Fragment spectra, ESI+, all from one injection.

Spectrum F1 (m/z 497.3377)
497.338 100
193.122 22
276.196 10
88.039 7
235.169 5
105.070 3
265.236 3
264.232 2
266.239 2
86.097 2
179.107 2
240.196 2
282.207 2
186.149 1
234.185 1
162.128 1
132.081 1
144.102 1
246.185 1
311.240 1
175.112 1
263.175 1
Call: Tentative composition C30H45N2O4+. Likely class: Benzene and substituted derivatives. Estimated probability 0.81. It comes off at 287 s.
Possible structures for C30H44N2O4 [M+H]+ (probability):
- CCc1c(CCNCC=CC=CCNCCc2ccc(OC)c(OC)c2CC)ccc(OC)c1OC 0.20
- not listed 0.80
Peak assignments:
- 497.338 C30H45N2O4+ precursor
- 282.207 C16H28NO3+
- 276.196 C17H26NO2+
- 264.232 C17H30NO+
- 263.175 C15H23N2O2+
- 246.185 C16H24NO+
- 240.196 C14H26NO2+
- 235.169 C15H23O2+
- 234.185 C15H24NO+
- 193.122 C12H17O2+
- 186.149 C10H20NO2+
- 179.107 C11H15O2+
- 175.112 C12H15O+
- 162.128 C11H16N+
- 144.102 C7H14NO2+
- 132.081 C9H10N+
- 105.070 C8H9+
- 88.039 C3H6NO2+
- 86.097 C5H12N+

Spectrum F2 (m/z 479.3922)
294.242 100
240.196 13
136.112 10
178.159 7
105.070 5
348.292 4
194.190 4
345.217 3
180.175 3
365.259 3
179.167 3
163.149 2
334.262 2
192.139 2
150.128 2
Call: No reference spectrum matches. No confident formula. Small ions: 136.112 C9H14N+, 105.070 C8H9+. It comes off at 292 s.

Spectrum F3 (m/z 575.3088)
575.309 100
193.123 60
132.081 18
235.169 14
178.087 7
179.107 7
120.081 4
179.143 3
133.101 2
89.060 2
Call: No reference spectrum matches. No confident formula. Small ions: 132.081 C9H10N+, 120.081 C8H10N+. It comes off at 278 s.

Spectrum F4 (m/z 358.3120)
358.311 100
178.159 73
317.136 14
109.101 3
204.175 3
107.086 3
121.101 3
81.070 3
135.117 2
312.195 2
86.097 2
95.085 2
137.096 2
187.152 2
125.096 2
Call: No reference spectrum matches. Ranked ion formulas (unconfirmed): C24H40NO+ 0.33. It comes off at 275 s.

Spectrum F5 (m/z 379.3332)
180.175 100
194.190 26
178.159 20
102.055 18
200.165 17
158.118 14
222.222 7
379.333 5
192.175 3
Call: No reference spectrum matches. Ranked ion formulas (unconfirmed): C23H43N2O2+ 0.68. Top candidate: [M+H]+ of C23H42N2O2. If C23H43N2O2+: fragments: 222.222 C15H28N+, 200.165 C11H22NO2+, 194.190 C13H24N+, 180.175 C12H22N+, 178.159 C12H20N+, 158.118 C8H16NO2+, 102.055 C4H8NO2+. It comes off at 286 s.

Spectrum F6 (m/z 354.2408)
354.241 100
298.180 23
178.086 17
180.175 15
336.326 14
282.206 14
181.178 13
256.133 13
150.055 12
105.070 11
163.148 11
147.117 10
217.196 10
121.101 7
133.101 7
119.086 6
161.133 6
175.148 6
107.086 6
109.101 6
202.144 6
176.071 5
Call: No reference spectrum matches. No confident formula. Small ions: 163.148 C12H19+, 161.133 C12H17+, 147.117 C11H15+, 133.101 C10H13+, 121.101 C9H13+, 119.086 C9H11+, 109.101 C8H13+, 107.086 C8H11+, 105.070 C8H9+. It comes off at 285 s.

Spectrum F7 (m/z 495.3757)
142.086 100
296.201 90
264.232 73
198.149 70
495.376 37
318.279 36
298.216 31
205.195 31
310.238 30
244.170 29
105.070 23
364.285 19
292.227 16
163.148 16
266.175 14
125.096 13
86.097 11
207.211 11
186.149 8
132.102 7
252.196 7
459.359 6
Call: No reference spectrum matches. No confident formula. Small ions: 163.148 C12H19+, 142.086 C7H12NO2+, 132.102 C6H14NO2+, 125.096 C8H13O+, 105.070 C8H9+, 86.097 C5H12N+. It comes off at 289 s.

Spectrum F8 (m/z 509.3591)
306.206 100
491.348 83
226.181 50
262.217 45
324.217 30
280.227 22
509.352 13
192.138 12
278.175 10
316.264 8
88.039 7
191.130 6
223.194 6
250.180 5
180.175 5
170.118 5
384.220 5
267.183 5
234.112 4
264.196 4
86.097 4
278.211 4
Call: Tentative composition C28H49N2O6+. Estimated probability 0.88. It comes off at 281 s.
Peak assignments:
- 491.348 C28H47N2O5+ loss of H2O
- 324.217 C18H30NO4+ loss of C10H19NO2
- 316.264 C21H34NO+ loss of C7H15NO5
- 306.206 C18H28NO3+
- 280.227 C17H30NO2+
- 278.211 C17H28NO2+
- 278.175 C16H24NO3+
- 264.196 C16H26NO2+
- 262.217 C17H28NO+
- 250.180 C15H24NO2+
- 234.112 C13H16NO3+
- 226.181 C13H24NO2+
- 192.138 C12H18NO+
- 180.175 C12H22N+
- 170.118 C9H16NO2+
- 88.039 C3H6NO2+
- 86.097 C5H12N+

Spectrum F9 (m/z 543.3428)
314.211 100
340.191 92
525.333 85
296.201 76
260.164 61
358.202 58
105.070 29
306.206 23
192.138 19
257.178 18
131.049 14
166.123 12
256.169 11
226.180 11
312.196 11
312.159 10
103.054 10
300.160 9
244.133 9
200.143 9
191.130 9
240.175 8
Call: C31H47N2O6+; most likely C31H46N2O6 as [M+H]+. No structure assigned. Estimated probability 0.83. It comes off at 278 s.
Peak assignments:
- 525.333 C31H45N2O5+ loss of H2O
- 358.202 C21H28NO4+ loss of C10H19NO2
- 340.191 C21H26NO3+
- 314.211 C20H28NO2+
- 312.196 C20H26NO2+
- 312.159 C19H22NO3+
- 306.206 C18H28NO3+
- 300.160 C18H22NO3+
- 296.201 C20H26NO+
- 260.164 C16H22NO2+
- 257.178 C17H23NO+•
- 256.169 C17H22NO+
- 244.133 C15H18NO2+
- 240.175 C17H22N+
- 226.180 C13H24NO2+
- 200.143 C14H18N+
- 192.138 C12H18NO+
- 166.123 C10H16NO+
- 131.049 C9H7O+
- 105.070 C8H9+
- 103.054 C8H7+

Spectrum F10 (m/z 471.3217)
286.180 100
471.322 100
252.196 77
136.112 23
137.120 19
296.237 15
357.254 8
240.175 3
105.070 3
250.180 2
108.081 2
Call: C28H43N2O4+; most likely C28H42N2O4 as [M+H]+. No structure assigned. Likely class: Carboxylic acids and derivatives. Estimated probability 0.72. It comes off at 279 s.
Peak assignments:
- 471.322 C28H43N2O4+ precursor
- 357.254 C22H33N2O2+ loss of C6H10O2
- 296.237 C21H30N+ loss of C7H13NO4
- 286.180 C18H24NO2+ loss of C10H19NO2
- 252.196 C15H26NO2+
- 136.112 C9H14N+

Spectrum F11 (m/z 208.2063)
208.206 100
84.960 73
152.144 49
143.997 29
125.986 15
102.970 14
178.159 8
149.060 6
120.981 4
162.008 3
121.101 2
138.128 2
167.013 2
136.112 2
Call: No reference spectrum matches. No confident formula. Precursor loses C4H8 to 152.144. Small ions: 152.144 C10H18N+. It comes off at 275 s.

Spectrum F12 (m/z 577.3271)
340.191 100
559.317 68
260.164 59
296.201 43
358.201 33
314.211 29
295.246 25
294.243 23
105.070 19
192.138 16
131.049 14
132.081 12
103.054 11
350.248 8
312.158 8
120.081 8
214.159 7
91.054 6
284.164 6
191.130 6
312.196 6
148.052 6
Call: Tentative composition C34H45N2O6+. Estimated probability 0.60. It comes off at 288 s.
Peak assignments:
- 559.317 C34H43N2O5+ loss of H2O
- 358.201 C21H28NO4+
- 350.248 C24H32NO+
- 340.191 C21H26NO3+
- 314.211 C20H28NO2+
- 312.196 C20H26NO2+
- 312.158 C19H22NO3+
- 296.201 C20H26NO+
- 294.243 C18H32NO2+
- 284.164 C18H22NO2+
- 260.164 C16H22NO2+
- 214.159 C15H20N+
- 192.138 C12H18NO+
- 132.081 C9H10N+
- 131.049 C9H7O+
- 120.081 C8H10N+
- 105.070 C8H9+
- 103.054 C8H7+
- 91.054 C7H7+

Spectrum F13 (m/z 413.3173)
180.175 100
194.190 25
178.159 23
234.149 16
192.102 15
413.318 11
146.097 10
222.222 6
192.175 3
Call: C26H41N2O2+; most likely C26H40N2O2 as [M+H]+. No structure assigned. Estimated probability 0.72. It comes off at 289 s.
Possible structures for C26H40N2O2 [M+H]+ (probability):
- CC(NC(=O)C12CC3CC(CC(C3)C1)C2)C(=O)NC(C)C12CC3CC(CC(C3)C1)C2 0.12
- CC(NC(=O)CCNC(=O)C12CC3CC(CC(C3)C1)C2)C12CC3CC(CC(C3)C1)C2 0.09
- not listed 0.79
Peak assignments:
- 413.318 C26H41N2O2+ precursor
- 234.149 C14H20NO2+ loss of C12H21N
- 222.222 C15H28N+ loss of C11H13NO2
- 194.190 C13H24N+
- 192.102 C11H14NO2+
- 180.175 C12H22N+
- 178.159 C12H20N+
- 146.097 C10H12N+

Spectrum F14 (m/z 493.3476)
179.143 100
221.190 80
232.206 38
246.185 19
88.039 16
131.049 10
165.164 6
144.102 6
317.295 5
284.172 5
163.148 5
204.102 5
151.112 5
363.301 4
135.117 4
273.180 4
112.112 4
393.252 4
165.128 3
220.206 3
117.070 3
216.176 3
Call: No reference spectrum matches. Ranked ion formulas (unconfirmed): C24H49N2O8+ 0.17. Small ions: 165.164 C12H21+, 163.148 C12H19+, 88.039 C3H6NO2+. It comes off at 286 s.

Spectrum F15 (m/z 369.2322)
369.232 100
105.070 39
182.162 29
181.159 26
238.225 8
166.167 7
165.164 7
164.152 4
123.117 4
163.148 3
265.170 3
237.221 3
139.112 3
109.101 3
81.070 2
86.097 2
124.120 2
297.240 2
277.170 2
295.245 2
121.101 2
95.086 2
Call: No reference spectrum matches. No confident formula. Small ions: 165.164 C12H21+, 163.148 C12H19+, 123.117 C9H15+, 109.101 C8H13+, 105.070 C8H9+, 86.097 C5H12N+, 81.070 C6H9+. It comes off at 277 s.

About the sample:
Species: Amycolatopsis
Acquired on: Q-Exactive
Preparation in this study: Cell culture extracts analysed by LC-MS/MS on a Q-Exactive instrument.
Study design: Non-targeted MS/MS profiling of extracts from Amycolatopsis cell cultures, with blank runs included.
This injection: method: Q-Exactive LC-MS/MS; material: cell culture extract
Project: Amycolatopsis Extracts
